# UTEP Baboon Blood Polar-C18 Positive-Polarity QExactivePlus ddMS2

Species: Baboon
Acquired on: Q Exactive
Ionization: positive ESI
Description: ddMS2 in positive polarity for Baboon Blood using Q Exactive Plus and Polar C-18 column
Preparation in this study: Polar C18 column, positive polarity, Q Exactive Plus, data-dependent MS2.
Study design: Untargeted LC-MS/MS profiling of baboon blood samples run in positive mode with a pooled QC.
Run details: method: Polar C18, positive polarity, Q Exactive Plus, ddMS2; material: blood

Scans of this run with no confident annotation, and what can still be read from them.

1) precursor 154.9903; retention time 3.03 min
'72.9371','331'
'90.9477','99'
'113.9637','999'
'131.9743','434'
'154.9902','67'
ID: Reads as inorganic or metal-containing ion. Estimated probability 0.80.

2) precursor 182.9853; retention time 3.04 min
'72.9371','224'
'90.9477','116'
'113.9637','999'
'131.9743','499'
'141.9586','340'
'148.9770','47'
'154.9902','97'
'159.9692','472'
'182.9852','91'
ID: Reads as inorganic or metal-containing ion. Estimated probability 0.80.

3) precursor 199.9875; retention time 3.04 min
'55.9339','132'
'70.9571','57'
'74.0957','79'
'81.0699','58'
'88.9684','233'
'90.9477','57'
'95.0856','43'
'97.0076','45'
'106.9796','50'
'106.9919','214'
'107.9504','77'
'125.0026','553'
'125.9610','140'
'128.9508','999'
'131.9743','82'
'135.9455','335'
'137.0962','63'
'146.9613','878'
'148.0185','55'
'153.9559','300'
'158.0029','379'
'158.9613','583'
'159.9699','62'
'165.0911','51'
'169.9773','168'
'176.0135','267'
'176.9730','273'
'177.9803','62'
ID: Probably not a sample metabolite as such: iron adduct ion, FeC5H8N2O3+. Estimated probability 0.95.

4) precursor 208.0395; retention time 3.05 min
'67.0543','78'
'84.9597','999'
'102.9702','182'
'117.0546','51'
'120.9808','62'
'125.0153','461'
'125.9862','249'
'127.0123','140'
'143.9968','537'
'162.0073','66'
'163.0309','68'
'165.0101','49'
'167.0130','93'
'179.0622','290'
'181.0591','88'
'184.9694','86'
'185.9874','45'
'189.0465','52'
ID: Probably not a sample metabolite as such: calcium adduct ion, CaC7H10N3O2+. Estimated probability 0.54.

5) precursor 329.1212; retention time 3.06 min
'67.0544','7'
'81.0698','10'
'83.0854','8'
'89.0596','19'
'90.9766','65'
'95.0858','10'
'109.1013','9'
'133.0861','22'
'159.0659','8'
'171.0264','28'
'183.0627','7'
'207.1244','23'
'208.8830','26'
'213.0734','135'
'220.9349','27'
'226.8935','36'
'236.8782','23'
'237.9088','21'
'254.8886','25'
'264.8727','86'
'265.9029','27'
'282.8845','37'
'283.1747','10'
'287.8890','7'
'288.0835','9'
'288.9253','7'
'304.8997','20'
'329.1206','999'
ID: Best ion formula, uncertain: C13H22NaO8+. A better scan would help confirm this.

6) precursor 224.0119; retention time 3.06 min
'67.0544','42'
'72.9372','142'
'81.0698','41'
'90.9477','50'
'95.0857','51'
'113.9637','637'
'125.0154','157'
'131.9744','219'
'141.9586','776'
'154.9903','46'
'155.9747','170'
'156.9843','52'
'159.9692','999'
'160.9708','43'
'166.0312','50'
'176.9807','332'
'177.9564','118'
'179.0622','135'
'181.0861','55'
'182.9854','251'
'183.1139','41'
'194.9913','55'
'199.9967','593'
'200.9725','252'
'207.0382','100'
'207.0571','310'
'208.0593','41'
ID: Reads as inorganic or metal-containing ion. Estimated probability 0.80.

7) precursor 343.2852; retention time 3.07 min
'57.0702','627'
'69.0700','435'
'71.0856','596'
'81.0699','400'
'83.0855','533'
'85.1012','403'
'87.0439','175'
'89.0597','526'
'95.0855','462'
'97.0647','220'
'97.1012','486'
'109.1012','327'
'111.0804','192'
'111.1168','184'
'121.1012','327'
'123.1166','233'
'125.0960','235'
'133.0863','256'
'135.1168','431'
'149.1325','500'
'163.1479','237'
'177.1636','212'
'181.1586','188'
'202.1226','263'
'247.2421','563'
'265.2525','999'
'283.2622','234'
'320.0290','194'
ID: Tentatively 9-acetyloxyoctadecanoic acid, CCCCCCCCCC(CCCCCCCC(=O)O)OC(C)=O or a related isomer (C20H38O4, [M+H]+). Class: Fatty Acyls. Estimated probability 0.51.
Candidates for C20H38O4 [M+H]+, with the chance of each: 9-acetyloxyoctadecanoic acid, CCCCCCCCCC(CCCCCCCC(=O)O)OC(C)=O (0.04); 12-acetyloxyoctadecanoic acid, CCCCCCC(CCCCCCCCCCC(=O)O)OC(C)=O (0.04); 8-acetyloxyoctadecanoic acid, CCCCCCCCCCC(CCCCCCC(=O)O)OC(C)=O (0.04); 10-acetyloxyoctadecanoic acid, CCCCCCCCC(CCCCCCCCC(=O)O)OC(C)=O (0.03); not listed (0.85)
Fragment ions: m/z 283.2622 C18H35O2+ loss of C2H4O2; m/z 265.2525 C18H33O+ loss of C2H6O3; m/z 247.2421 C18H31+ loss of C2H8O4; m/z 181.1586 C12H21O+; m/z 177.1636 C13H21+; m/z 163.1479 C12H19+; m/z 149.1325 C11H17+; m/z 135.1168 C10H15+; m/z 125.0960 C8H13O+; m/z 123.1166 C9H15+; m/z 121.1012 C9H13+; m/z 111.1168 C8H15+; m/z 111.0804 C7H11O+; m/z 109.1012 C8H13+; m/z 97.1012 C7H13+; m/z 97.0647 C6H9O+; m/z 95.0855 C7H11+; m/z 87.0439 C4H7O2+; m/z 85.1012 C6H13+; m/z 83.0855 C6H11+; m/z 81.0699 C6H9+; m/z 71.0856 C5H11+; m/z 69.0700 C5H9+; m/z 57.0702 C4H9+

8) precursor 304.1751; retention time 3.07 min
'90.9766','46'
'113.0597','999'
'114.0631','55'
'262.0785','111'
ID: Best ion formula, uncertain: C14H26NO6+. This ion alone may not settle the call. Estimated probability 0.81.
Fragment ions: m/z 113.0597 C6H9O2+

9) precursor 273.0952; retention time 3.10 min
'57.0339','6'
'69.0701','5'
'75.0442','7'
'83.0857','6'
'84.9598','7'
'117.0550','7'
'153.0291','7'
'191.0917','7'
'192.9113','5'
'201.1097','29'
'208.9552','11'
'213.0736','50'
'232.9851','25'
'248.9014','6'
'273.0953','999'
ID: C10H18NaO7+; most likely C10H18O7 as [M+Na]+. No structure assigned. A better scan would help confirm this. Estimated probability 0.80.
Candidates for C10H18O7 [M+Na]+, with the chance of each: [2-acetyloxy-3-(2,3-dihydroxypropoxy)propyl] acetate, CC(=O)OCC(COCC(O)CO)OC(C)=O (0.25); [3-(3-acetyloxy-2-hydroxypropoxy)-2-hydroxypropyl] acetate, CC(=O)OCC(O)COCC(O)COC(C)=O (0.09); CC(=O)OCC(COC(CO)CO)OC(C)=O (in silico) (0.04); CC(=O)OCC(CO)OC(CO)COC(C)=O (0.04); not listed (0.58)
Fragment ions: m/z 273.0953 C10H18NaO7+ precursor; m/z 213.0736 C8H14NaO5+ loss of C2H4O2; m/z 201.1097 C8H18NaO4+ loss of C2O3; m/z 191.0917 C8H15O5+ loss of C2H3NaO2; m/z 117.0550 C5H9O3+; m/z 83.0857 C6H11+; m/z 75.0442 C3H7O2+; m/z 69.0701 C5H9+; m/z 57.0339 C3H5O+

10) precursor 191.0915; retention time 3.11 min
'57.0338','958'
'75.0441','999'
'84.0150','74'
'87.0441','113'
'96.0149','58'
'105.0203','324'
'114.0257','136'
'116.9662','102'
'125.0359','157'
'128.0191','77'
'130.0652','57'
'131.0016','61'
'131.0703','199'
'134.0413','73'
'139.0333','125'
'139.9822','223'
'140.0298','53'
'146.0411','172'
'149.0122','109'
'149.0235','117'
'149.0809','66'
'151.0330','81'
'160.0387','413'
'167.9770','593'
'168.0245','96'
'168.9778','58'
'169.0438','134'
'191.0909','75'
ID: Best ion formula, uncertain: C8H15O5+.

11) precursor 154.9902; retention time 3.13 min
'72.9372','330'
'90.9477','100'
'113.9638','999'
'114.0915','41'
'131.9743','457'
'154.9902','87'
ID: Reads as inorganic or metal-containing ion. Estimated probability 0.80.

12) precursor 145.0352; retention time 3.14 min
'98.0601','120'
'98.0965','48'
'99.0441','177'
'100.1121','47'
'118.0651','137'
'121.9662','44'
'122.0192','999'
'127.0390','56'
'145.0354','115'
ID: By mass alone: 99.0441 C5H7O2+. Formula: undetermined. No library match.

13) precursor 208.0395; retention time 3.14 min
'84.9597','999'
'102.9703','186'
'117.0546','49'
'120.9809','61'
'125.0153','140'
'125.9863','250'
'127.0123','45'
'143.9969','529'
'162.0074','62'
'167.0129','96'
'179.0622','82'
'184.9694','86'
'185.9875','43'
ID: Probably not a sample metabolite as such: calcium adduct ion, CaC7H10N3O2+. Estimated probability 0.63.

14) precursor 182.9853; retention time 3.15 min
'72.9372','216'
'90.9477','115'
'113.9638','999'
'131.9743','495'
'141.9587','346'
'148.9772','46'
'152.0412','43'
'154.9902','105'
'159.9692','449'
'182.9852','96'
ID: Reads as inorganic or metal-containing ion. Estimated probability 0.80.

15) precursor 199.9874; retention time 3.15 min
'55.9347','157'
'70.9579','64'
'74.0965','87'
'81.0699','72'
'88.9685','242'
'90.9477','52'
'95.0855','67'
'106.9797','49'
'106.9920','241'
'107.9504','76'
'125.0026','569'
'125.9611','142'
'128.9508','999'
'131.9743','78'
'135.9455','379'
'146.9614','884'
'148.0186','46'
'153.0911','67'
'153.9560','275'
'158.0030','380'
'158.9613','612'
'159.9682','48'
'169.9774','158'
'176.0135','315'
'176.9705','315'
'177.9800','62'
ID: Probably not a sample metabolite as such: iron adduct ion, FeC5H8N2O3+. Estimated probability 0.95.

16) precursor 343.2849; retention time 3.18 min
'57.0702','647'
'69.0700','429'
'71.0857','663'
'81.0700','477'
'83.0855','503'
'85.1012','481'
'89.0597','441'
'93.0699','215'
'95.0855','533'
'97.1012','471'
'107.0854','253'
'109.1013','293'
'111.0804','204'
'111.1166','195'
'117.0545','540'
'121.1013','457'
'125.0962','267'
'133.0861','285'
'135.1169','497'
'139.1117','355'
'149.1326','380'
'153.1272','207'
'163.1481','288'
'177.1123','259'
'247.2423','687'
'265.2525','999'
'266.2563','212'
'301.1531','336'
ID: Tentatively 9-acetyloxyoctadecanoic acid, CCCCCCCCCC(CCCCCCCC(=O)O)OC(C)=O or a related isomer (C20H38O4, [M+H]+). Estimated probability 0.51.
Candidates for C20H38O4 [M+H]+, with the chance of each: 9-acetyloxyoctadecanoic acid, CCCCCCCCCC(CCCCCCCC(=O)O)OC(C)=O (0.04); 12-acetyloxyoctadecanoic acid, CCCCCCC(CCCCCCCCCCC(=O)O)OC(C)=O (0.04); 8-acetyloxyoctadecanoic acid, CCCCCCCCCCC(CCCCCCC(=O)O)OC(C)=O (0.04); 10-acetyloxyoctadecanoic acid, CCCCCCCCC(CCCCCCCCC(=O)O)OC(C)=O (0.03); not listed (0.85)
Fragment ions: m/z 265.2525 C18H33O+ loss of C2H6O3; m/z 247.2423 C18H31+ loss of C2H8O4; m/z 163.1481 C12H19+; m/z 153.1272 C10H17O+; m/z 149.1326 C11H17+; m/z 139.1117 C9H15O+; m/z 135.1169 C10H15+; m/z 125.0962 C8H13O+; m/z 121.1013 C9H13+; m/z 117.0545 C5H9O3+; m/z 111.1166 C8H15+; m/z 111.0804 C7H11O+; m/z 109.1013 C8H13+; m/z 107.0854 C8H11+; m/z 97.1012 C7H13+; m/z 95.0855 C7H11+; m/z 93.0699 C7H9+; m/z 85.1012 C6H13+; m/z 83.0855 C6H11+; m/z 81.0700 C6H9+; m/z 71.0857 C5H11+; m/z 69.0700 C5H9+; m/z 57.0702 C4H9+

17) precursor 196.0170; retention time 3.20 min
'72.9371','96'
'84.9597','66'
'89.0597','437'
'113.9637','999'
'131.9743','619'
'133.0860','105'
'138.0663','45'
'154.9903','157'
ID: Probably not a sample metabolite as such: iron adduct ion, FeC6H10N3O+. Estimated probability 0.73.

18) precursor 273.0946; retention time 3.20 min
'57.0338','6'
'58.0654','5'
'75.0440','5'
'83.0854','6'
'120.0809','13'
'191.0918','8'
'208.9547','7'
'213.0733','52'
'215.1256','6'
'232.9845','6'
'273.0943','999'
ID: Losses from the precursor: C2H4O2 to 213.0733. By mass alone: 120.0809 C8H10N+, 83.0854 C6H11+, 75.0440 C3H7O2+, 58.0654 C3H8N+, 57.0338 C3H5O+. Often a marker: 120.0809 (phenylalanine immonium); isomers are possible. Formula: undetermined. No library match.

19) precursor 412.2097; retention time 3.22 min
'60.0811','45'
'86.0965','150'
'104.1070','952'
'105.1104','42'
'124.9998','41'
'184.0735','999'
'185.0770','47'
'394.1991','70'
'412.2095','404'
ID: A weak lead: LPC 9:1;O, C17H34NO8P, [M+H]+. Estimated probability 0.75.
Fragment ions: m/z 412.2095 C17H35NO8P+ precursor; m/z 394.1991 C17H33NO7P+ loss of H2O; m/z 184.0735 C5H15NO4P+; m/z 124.9998 C2H6O4P+; m/z 104.1070 C5H14NO+; m/z 86.0965 C5H12N+; m/z 60.0811 C3H10N+
